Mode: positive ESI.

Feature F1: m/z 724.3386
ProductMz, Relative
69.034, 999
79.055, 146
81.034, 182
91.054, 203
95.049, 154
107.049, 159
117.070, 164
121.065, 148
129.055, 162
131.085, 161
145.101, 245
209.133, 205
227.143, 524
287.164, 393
Best ion formula, uncertain: C32H54NO17+. Estimated probability 0.56. Retention 225 s.
Peak assignments: m/z 69.034 C4H5O+; m/z 79.055 C6H7+; m/z 81.034 C5H5O+; m/z 91.054 C7H7+; m/z 95.049 C6H7O+; m/z 107.049 C7H7O+; m/z 117.070 C9H9+; m/z 121.065 C8H9O+; m/z 129.055 C6H9O3+; m/z 131.085 C10H11+; m/z 145.101 C11H13+; m/z 209.133 C16H17+; m/z 227.143 C16H19O+; m/z 287.164 C18H23O3+

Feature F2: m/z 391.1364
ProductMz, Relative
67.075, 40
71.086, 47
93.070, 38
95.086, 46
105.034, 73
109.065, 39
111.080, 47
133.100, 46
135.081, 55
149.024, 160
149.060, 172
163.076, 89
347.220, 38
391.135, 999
Best ion formula, uncertain: C18H24NaO8+. This scan alone may not settle the call. Estimated probability 0.77. Retention 232 s.
Peak assignments: m/z 71.086 C5H11+; m/z 93.070 C7H9+; m/z 95.086 C7H11+; m/z 105.034 C7H5O+; m/z 109.065 C7H9O+; m/z 111.080 C7H11O+; m/z 133.100 C10H13+; m/z 135.081 C9H11O+; m/z 149.024 C8H5O3+; m/z 149.060 C9H9O2+; m/z 163.076 C10H11O2+; m/z 391.135 C18H24NaO8+ precursor

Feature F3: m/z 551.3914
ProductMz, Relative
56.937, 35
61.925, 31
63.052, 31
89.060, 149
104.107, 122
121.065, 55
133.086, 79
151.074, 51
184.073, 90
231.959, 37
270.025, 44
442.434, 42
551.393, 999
Small ions: 133.086 C6H13O3+, 121.065 C8H9O+, 104.107 C5H14NO+, 89.060 C4H9O2+. No formula scored well. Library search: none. Retention 237 s.

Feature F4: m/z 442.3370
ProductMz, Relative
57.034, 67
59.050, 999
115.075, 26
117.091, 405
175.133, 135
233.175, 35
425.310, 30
[M+NH4]+ of C21H44O8, probably PPG (7), CC(O)COC(C)COC(C)COC(C)COC(C)COC(C)COC(C)CO. Class: Organooxygen compounds. Estimated probability 0.86. Retention 223 s.
Candidates for C21H44O8 [M+NH4]+, with the chance of each: PPG (7), CC(O)COC(C)COC(C)COC(C)COC(C)COC(C)COC(C)CO, p=86%; CC(O)COCC(C)OCC(C)OCC(C)OCC(C)OCC(C)OCC(C)O, p=3%; other, p=11%
Peak assignments: m/z 57.034 C3H5O+; m/z 59.050 C3H7O+; m/z 117.091 C6H13O2+; m/z 175.133 C9H19O3+

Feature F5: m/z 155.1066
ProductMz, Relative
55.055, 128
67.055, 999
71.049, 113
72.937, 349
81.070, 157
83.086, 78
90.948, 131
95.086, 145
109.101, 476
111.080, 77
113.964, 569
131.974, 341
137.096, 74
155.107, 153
C9H15O2+; most likely C9H14O2 as [M+H]+. No structure assigned. Estimated probability 0.90. Retention 231 s.
Peak assignments: m/z 55.055 C4H7+; m/z 67.055 C5H7+ (C4H8O2 lost); m/z 71.049 C4H7O+ (C5H8O lost); m/z 81.070 C6H9+ (C3H6O2 lost); m/z 83.086 C6H11+ (C3H4O2 lost); m/z 95.086 C7H11+ (C2H4O2 lost); m/z 109.101 C8H13+ (CH2O2 lost); m/z 111.080 C7H11O+ (C2H4O lost); m/z 137.096 C9H13O+ (H2O lost); m/z 155.107 C9H15O2+ precursor

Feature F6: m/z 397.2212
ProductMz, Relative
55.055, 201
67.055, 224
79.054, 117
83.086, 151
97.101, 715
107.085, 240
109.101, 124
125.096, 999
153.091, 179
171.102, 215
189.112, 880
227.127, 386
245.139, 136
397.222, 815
Best ion formula, uncertain: C21H33O7+. This ion alone may not settle the call. Estimated probability 0.89. Retention 239 s.
Peak assignments: m/z 55.055 C4H7+; m/z 67.055 C5H7+; m/z 79.054 C6H7+; m/z 83.086 C6H11+; m/z 97.101 C7H13+; m/z 107.085 C8H11+; m/z 109.101 C8H13+; m/z 125.096 C8H13O+; m/z 153.091 C9H13O2+; m/z 171.102 C9H15O3+; m/z 189.112 C9H17O4+; m/z 227.127 C12H19O4+; m/z 245.139 C12H21O5+; m/z 397.222 C21H33O7+ precursor

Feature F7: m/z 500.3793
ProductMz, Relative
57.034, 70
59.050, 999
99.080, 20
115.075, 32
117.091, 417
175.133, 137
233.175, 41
[M+NH4]+ of C24H50O9, probably PPG (8), CC(O)COC(C)COC(C)COC(C)COC(C)COC(C)COC(C)COC(C)CO. Class: Organooxygen compounds. Estimated probability 0.72. Retention 240 s.
Candidates for C24H50O9 [M+NH4]+, with the chance of each: PPG (8), CC(O)COC(C)COC(C)COC(C)COC(C)COC(C)COC(C)COC(C)CO, p=72%; CC(O)COC(C)COC(C)COC(C)COCC(C)OCC(C)OCC(C)OCC(C)O, p=6%; other, p=22%
Peak assignments: m/z 57.034 C3H5O+; m/z 59.050 C3H7O+; m/z 117.091 C6H13O2+; m/z 175.133 C9H19O3+; m/z 233.175 C12H25O4+

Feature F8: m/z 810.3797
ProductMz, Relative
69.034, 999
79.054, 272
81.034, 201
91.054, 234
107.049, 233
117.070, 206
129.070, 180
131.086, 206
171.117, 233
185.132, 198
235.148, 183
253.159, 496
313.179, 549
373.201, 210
Small ions: 171.117 C13H15+, 131.086 C10H11+, 129.070 C10H9+, 117.070 C9H9+, 107.049 C7H7O+, 91.054 C7H7+, 81.034 C5H5O+, 79.054 C6H7+, 69.034 C4H5O+. No formula scored well. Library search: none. Retention 235 s.

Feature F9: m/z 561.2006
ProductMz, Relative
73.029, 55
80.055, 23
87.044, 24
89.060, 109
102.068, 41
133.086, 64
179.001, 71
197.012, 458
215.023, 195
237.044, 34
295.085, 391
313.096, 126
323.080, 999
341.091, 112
Small ions: 133.086 C6H13O3+, 89.060 C4H9O2+, 73.029 C3H5O2+. No formula scored well. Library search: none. Retention 224 s.

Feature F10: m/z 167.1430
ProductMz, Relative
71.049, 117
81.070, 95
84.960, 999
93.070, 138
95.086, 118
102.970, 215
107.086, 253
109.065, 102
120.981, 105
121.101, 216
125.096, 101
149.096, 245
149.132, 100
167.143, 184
C11H19O+; most likely C11H18O as [M+H]+. No structure assigned. Retention 234 s.

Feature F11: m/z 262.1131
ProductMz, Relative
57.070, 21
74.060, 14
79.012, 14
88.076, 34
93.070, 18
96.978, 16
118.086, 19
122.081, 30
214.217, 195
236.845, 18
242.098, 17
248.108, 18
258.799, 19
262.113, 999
Small ions: 122.081 C4H12NO3+, 74.060 C3H8NO+, 57.070 C4H9+. No formula scored well. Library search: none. Retention 232 s.

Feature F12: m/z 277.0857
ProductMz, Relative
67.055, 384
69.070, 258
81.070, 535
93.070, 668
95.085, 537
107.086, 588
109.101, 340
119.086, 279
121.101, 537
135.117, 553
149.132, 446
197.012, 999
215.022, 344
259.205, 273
Small ions: 121.101 C9H13+, 119.086 C9H11+, 109.101 C8H13+, 107.086 C8H11+, 95.085 C7H11+, 93.070 C7H9+, 81.070 C6H9+, 69.070 C5H9+, 67.055 C5H7+. No formula scored well. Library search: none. Retention 227 s.

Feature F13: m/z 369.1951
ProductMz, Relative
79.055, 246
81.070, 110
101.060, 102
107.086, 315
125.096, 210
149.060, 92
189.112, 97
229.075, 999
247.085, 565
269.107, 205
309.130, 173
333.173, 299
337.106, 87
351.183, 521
Precursor loses 2 H2O to 333.173. Small ions: 125.096 C8H13O+, 107.086 C8H11+, 101.060 C5H9O2+, 81.070 C6H9+, 79.055 C6H7+. No formula scored well. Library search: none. Retention 233 s.

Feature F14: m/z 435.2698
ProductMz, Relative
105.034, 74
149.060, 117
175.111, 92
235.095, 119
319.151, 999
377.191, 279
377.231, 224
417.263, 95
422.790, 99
No formula scored well. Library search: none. Retention 226 s.

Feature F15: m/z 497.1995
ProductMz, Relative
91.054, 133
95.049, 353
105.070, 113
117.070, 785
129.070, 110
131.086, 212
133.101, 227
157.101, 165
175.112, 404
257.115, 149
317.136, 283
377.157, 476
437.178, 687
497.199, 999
C22H34NaO11+; most likely C22H34O11 as [M+Na]+. No structure assigned. Estimated probability 0.81. Retention 232 s.
Peak assignments: m/z 91.054 C7H7+; m/z 95.049 C6H7O+; m/z 105.070 C8H9+; m/z 117.070 C9H9+; m/z 129.070 C10H9+; m/z 131.086 C10H11+; m/z 133.101 C10H13+; m/z 157.101 C12H13+; m/z 175.112 C12H15O+; m/z 257.115 C14H18NaO3+; m/z 317.136 C16H22NaO5+; m/z 377.157 C18H26NaO7+; m/z 437.178 C20H30NaO9+ (C2H4O2 lost); m/z 497.199 C22H34NaO11+ precursor

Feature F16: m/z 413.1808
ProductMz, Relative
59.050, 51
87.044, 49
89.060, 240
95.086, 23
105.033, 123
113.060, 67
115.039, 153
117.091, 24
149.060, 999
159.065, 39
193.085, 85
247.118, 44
C20H29O9+; most likely C20H28O9 as [M+H]+. No structure assigned. Class: Benzene and substituted derivatives. Estimated probability 0.82. Retention 235 s.
Peak assignments: m/z 59.050 C3H7O+; m/z 87.044 C4H7O2+; m/z 89.060 C4H9O2+; m/z 105.033 C7H5O+; m/z 113.060 C6H9O2+; m/z 115.039 C5H7O3+; m/z 149.060 C9H9O2+; m/z 193.085 C11H13O3+; m/z 247.118 C11H19O6+

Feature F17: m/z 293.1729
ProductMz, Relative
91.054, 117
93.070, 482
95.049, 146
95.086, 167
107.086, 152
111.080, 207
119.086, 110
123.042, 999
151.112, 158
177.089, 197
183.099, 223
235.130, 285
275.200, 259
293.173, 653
Best ion formula, uncertain: C15H26NaO4+. This scan alone may not settle the call. Estimated probability 0.75. Retention 238 s.
Peak assignments: m/z 91.054 C7H7+; m/z 93.070 C7H9+; m/z 95.049 C6H7O+; m/z 95.086 C7H11+; m/z 107.086 C8H11+; m/z 111.080 C7H11O+; m/z 119.086 C9H11+; m/z 123.042 C5H8NaO2+; m/z 151.112 C10H15O+; m/z 177.089 C9H14NaO2+; m/z 183.099 C8H16NaO3+; m/z 235.130 C12H20NaO3+ (C3H6O lost); m/z 293.173 C15H26NaO4+ precursor

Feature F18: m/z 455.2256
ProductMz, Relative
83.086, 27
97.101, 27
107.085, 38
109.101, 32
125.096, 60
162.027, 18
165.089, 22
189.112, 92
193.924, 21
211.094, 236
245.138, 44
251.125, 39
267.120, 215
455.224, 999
Best ion formula, uncertain: C21H36NaO9+. Retention 237 s.
Peak assignments: m/z 83.086 C6H11+; m/z 97.101 C7H13+; m/z 107.085 C8H11+; m/z 109.101 C8H13+; m/z 125.096 C8H13O+; m/z 165.089 C8H14NaO2+; m/z 189.112 C9H17O4+; m/z 211.094 C9H16NaO4+; m/z 245.138 C12H21O5+; m/z 251.125 C12H20NaO4+; m/z 267.120 C12H20NaO5+; m/z 455.224 C21H36NaO9+ precursor

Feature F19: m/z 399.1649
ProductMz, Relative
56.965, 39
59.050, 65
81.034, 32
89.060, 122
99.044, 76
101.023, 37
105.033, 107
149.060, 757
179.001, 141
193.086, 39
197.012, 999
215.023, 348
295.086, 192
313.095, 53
Composition C19H27O9+; not identified further. This scan alone may not settle the call. Much of the strong signal is not assigned to this ion. Retention 222 s.

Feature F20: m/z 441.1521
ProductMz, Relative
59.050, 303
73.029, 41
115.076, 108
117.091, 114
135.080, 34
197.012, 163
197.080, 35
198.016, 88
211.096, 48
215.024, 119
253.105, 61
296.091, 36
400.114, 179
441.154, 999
Best ion formula, uncertain: C22H26NaO8+. This scan alone may not settle the call. Estimated probability 0.76. Retention 226 s.
Peak assignments: m/z 59.050 C3H7O+; m/z 73.029 C3H5O2+; m/z 115.076 C6H11O2+; m/z 117.091 C6H13O2+; m/z 135.080 C9H11O+; m/z 197.080 C10H13O4+; m/z 198.016 C8H6O6+•; m/z 211.096 C11H15O4+; m/z 253.105 C11H18NaO5+; m/z 400.114 C19H21NaO8+•; m/z 441.154 C22H26NaO8+ precursor

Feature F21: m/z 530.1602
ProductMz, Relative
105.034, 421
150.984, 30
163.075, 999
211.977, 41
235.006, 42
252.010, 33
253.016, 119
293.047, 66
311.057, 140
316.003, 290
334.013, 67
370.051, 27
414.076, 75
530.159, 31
Candidate ion formulas, none certain: C28H29NNaO6S+, score 0.09. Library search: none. Retention 228 s.

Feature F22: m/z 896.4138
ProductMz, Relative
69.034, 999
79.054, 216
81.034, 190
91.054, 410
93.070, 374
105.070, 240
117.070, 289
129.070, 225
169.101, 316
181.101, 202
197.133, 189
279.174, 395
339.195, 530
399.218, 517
Small ions: 169.101 C13H13+, 129.070 C10H9+, 117.070 C9H9+, 105.070 C8H9+, 93.070 C7H9+, 91.054 C7H7+, 81.034 C5H5O+, 79.054 C6H7+, 69.034 C4H5O+. No formula scored well. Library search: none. Retention 242 s.

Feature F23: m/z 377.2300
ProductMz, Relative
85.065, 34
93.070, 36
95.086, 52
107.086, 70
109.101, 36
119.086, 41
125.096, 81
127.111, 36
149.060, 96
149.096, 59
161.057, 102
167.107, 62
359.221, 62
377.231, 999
Precursor loses H2O to 359.221. Small ions: 167.107 C10H15O2+, 149.096 C10H13O+, 127.111 C8H15O+, 125.096 C8H13O+, 119.086 C9H11+, 109.101 C8H13+, 107.086 C8H11+, 95.086 C7H11+, 93.070 C7H9+, 85.065 C5H9O+. Candidate ion formulas, none certain: C20H34NaO5+, score 0.24. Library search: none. Retention 243 s.

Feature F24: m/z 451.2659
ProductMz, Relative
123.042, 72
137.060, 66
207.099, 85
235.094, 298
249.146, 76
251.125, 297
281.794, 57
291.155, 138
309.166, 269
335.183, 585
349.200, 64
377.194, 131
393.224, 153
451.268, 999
C23H40NaO7+; most likely C23H40O7 as [M+Na]+. No structure assigned. Estimated probability 0.85. Retention 225 s.
Peak assignments: m/z 123.042 C5H8NaO2+; m/z 137.060 C8H9O2+; m/z 207.099 C10H16NaO3+; m/z 235.094 C11H16NaO4+; m/z 249.146 C13H22NaO3+; m/z 251.125 C12H20NaO4+; m/z 309.166 C15H26NaO5+; m/z 335.183 C17H28NaO5+; m/z 377.194 C19H30NaO6+ (C4H10O lost); m/z 393.224 C20H34NaO6+ (C3H6O lost); m/z 451.268 C23H40NaO7+ precursor

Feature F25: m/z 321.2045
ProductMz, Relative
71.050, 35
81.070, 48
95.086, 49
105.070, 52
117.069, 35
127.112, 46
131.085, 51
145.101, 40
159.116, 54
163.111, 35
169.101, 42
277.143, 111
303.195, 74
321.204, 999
Precursor loses H2O to 303.195. Small ions: 163.111 C11H15O+, 159.116 C12H15+, 145.101 C11H13+, 131.085 C10H11+, 127.112 C8H15O+, 117.069 C9H9+, 105.070 C8H9+, 95.086 C7H11+, 81.070 C6H9+, 71.050 C4H7O+. Candidate ion formulas, none certain: C14H30ClN4O2+, score 0.12. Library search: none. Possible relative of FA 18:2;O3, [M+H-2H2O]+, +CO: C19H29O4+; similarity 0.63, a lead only. Retention 239 s.

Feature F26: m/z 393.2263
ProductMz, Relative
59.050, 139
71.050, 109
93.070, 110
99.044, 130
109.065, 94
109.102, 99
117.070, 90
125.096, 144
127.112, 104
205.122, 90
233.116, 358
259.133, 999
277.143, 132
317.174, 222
Small ions: 127.112 C8H15O+, 125.096 C8H13O+, 117.070 C9H9+, 109.102 C8H13+, 109.065 C7H9O+, 99.044 C5H7O2+, 93.070 C7H9+, 71.050 C4H7O+, 59.050 C3H7O+. No formula scored well. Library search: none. Retention 242 s.

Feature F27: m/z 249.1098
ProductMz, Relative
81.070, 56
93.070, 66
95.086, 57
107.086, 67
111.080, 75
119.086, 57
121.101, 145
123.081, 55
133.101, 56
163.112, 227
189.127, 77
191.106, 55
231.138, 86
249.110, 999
C12H18NaO4+; most likely C12H18O4 as [M+Na]+. No structure assigned. Estimated probability 0.78. Retention 225 s.
Peak assignments: m/z 81.070 C6H9+; m/z 93.070 C7H9+; m/z 95.086 C7H11+; m/z 107.086 C8H11+; m/z 111.080 C7H11O+; m/z 119.086 C9H11+; m/z 121.101 C9H13+; m/z 123.081 C8H11O+; m/z 133.101 C10H13+; m/z 163.112 C11H15O+ (CH3NaO3 lost); m/z 191.106 C12H15O2+ (H3NaO2 lost); m/z 249.110 C12H18NaO4+ precursor

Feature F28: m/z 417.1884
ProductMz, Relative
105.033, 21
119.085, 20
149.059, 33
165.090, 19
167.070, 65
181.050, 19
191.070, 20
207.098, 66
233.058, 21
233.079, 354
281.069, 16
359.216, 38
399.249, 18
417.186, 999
C21H30NaO7+; most likely C21H30O7 as [M+Na]+. No structure assigned. Estimated probability 0.87. Retention 243 s.
Peak assignments: m/z 105.033 C7H5O+; m/z 119.085 C9H11+; m/z 149.059 C9H9O2+; m/z 165.090 C10H13O2+; m/z 167.070 C9H11O3+; m/z 181.050 C9H9O4+; m/z 191.070 C11H11O3+; m/z 233.079 C11H14NaO4+; m/z 417.186 C21H30NaO7+ precursor

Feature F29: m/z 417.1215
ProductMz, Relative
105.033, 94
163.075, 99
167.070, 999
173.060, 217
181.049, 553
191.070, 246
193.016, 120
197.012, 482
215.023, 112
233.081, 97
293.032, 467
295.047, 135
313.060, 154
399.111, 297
Precursor loses H2O to 399.111. Candidate ion formulas, none certain: C18H25O9S+, score 0.13. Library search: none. Retention 228 s.

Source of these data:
Sample origin: Homo sapiens
MS platform: Q Exactive
Preparation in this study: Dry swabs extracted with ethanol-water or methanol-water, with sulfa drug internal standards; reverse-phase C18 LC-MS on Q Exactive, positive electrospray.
Extract: ethanol-water (1:1)
Time: day 24
Treatment: bacteriophage therapy with antibiotics
Material: nasal cavity swab
Clinical group: Staphylococcus aureus device infection
Method: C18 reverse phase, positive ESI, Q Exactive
Data set: Bacteriophage
Repository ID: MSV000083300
